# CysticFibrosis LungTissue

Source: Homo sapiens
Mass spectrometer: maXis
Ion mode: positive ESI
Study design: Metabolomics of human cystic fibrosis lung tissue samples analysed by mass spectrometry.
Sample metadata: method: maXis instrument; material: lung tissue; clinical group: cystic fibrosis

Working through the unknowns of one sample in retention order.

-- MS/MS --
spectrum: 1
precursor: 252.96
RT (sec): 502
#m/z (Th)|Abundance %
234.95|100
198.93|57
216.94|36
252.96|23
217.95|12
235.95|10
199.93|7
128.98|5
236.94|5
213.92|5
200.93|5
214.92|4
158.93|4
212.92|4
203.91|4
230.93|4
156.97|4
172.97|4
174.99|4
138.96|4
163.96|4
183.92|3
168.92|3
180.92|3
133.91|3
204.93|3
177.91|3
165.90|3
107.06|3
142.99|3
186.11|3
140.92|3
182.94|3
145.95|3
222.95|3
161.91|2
Reads as inorganic or metal-containing ion. Confidence 0.80.

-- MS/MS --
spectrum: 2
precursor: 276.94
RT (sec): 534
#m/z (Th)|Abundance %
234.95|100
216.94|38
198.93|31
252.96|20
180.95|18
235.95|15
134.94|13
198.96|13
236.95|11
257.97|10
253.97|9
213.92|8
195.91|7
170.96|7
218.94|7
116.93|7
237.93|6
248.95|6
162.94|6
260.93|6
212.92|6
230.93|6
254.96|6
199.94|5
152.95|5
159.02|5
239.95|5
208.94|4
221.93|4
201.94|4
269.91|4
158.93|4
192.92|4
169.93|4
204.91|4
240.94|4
Reads as inorganic or metal-containing ion. Confidence 0.80.

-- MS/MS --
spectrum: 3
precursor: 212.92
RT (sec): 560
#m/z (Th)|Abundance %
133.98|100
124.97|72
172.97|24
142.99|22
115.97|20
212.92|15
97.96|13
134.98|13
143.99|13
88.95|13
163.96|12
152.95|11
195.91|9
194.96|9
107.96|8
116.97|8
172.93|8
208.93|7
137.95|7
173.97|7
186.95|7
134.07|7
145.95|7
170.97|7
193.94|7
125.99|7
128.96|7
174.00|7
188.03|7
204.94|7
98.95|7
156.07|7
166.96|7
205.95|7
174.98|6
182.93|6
Reads as inorganic or metal-containing ion. A better scan would help confirm this. Confidence 0.52.

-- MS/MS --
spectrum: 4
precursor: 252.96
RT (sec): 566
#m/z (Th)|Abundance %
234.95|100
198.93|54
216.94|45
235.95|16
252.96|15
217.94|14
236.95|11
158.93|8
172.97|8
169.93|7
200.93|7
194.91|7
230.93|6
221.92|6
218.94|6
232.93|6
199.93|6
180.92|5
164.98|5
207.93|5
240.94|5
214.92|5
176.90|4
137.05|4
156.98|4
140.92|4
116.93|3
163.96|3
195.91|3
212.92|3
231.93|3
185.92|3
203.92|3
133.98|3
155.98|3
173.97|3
Reads as inorganic or metal-containing ion. Confidence 0.80.

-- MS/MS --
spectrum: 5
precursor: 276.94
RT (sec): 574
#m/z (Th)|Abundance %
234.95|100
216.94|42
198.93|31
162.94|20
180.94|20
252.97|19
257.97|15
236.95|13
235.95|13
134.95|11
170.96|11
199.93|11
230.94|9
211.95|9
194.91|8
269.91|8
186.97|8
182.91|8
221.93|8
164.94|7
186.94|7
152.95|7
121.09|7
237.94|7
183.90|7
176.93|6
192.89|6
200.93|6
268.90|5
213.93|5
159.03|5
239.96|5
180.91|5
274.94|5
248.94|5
Reads as inorganic or metal-containing ion. Confidence 0.80.

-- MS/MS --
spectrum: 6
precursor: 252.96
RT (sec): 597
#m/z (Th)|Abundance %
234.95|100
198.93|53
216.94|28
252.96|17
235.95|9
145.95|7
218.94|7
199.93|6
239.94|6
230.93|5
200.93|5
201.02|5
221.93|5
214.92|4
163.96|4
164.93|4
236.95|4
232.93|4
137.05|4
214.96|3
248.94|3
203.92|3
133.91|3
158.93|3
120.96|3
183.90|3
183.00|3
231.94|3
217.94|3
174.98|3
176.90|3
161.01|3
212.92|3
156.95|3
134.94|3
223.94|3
Reads as inorganic or metal-containing ion. Confidence 0.80.

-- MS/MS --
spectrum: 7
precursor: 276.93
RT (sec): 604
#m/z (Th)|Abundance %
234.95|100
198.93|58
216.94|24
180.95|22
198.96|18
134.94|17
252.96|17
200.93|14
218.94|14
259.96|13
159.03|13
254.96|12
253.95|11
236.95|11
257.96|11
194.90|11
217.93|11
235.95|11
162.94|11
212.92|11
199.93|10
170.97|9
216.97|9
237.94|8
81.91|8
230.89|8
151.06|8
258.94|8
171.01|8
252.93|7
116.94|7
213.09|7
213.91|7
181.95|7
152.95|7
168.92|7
Reads as inorganic or metal-containing ion. Confidence 0.80.

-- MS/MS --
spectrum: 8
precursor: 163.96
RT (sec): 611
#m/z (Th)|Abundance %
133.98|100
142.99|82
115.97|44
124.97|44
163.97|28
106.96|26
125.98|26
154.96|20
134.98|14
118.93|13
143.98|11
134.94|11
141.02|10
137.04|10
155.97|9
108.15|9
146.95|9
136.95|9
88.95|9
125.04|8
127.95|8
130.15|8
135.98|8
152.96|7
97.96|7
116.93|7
Reads as inorganic or metal-containing ion. Confidence 0.80.

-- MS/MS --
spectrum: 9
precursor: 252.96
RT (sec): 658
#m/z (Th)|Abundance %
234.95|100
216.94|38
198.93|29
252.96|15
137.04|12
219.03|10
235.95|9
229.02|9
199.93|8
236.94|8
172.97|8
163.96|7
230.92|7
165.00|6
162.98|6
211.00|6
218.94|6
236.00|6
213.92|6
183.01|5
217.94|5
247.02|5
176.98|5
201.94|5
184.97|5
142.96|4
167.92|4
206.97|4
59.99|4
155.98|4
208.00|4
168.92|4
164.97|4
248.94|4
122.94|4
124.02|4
Reads as inorganic or metal-containing ion. A better scan would help confirm this. Confidence 0.77.

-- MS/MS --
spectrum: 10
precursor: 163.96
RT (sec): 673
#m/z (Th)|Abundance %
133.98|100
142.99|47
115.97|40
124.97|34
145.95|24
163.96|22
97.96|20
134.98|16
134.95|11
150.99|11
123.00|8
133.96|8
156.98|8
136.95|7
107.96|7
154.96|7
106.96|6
Reads as inorganic or metal-containing ion. Confidence 0.80.

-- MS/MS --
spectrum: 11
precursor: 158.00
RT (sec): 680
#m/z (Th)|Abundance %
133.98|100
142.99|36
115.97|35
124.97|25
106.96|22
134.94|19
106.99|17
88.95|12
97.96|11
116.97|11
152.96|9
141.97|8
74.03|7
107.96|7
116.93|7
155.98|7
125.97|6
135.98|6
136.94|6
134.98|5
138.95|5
Reads as inorganic or metal-containing ion. Confidence 0.80.

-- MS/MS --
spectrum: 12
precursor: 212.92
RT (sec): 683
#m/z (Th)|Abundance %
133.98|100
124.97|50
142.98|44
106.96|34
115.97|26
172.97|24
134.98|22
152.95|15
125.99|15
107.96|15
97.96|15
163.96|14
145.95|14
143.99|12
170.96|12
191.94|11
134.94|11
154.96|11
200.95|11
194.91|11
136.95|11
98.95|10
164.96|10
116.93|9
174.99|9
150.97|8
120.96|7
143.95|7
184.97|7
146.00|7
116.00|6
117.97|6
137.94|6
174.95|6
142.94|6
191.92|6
Reads as inorganic or metal-containing ion. Confidence 0.80.

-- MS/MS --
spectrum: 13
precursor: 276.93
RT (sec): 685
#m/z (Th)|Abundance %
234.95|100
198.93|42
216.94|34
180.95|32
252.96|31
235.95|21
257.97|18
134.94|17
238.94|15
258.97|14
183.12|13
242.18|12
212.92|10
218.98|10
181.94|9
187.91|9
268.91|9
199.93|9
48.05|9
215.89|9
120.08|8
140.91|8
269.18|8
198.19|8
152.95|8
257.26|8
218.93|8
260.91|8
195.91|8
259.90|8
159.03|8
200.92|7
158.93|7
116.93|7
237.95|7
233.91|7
Reads as inorganic or metal-containing ion. Confidence 0.80.

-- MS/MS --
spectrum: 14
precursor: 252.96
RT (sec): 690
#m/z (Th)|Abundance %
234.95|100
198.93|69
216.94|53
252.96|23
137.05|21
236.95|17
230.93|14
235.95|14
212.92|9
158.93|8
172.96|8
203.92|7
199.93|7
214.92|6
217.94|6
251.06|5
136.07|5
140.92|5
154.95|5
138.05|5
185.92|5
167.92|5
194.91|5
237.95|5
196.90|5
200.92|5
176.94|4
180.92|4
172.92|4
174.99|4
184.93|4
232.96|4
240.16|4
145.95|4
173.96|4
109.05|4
Reads as inorganic or metal-containing ion. Confidence 0.80.

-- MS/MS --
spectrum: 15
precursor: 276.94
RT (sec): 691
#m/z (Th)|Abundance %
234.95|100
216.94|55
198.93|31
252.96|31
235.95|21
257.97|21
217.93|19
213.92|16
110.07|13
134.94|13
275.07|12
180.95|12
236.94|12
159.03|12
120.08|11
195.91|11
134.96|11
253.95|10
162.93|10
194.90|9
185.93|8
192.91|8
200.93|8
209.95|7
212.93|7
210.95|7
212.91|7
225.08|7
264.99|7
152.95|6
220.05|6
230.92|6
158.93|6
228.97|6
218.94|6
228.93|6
Reads as inorganic or metal-containing ion. Confidence 0.80.

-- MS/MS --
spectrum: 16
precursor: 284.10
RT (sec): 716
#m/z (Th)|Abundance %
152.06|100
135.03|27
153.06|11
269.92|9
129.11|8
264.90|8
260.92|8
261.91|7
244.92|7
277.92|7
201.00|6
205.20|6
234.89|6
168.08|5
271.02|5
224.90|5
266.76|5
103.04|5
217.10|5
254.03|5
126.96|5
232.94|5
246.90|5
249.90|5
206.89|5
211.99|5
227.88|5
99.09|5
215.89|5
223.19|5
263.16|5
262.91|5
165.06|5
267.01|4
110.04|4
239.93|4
Likely formula C10H13N5O5 ([M+H]+, ion C10H14N5O5+). Confidence 0.85.
Candidates for C10H13N5O5 [M+H]+, with the chance of each: Guanosine, Nc1nc2c(ncn2C2OC(CO)C(O)C2O)c(=O)[nH]1 10%; Crotonoside, Nc1nc(O)nc2c1ncn2C1OC(CO)C(O)C1O 3%; something else 87%
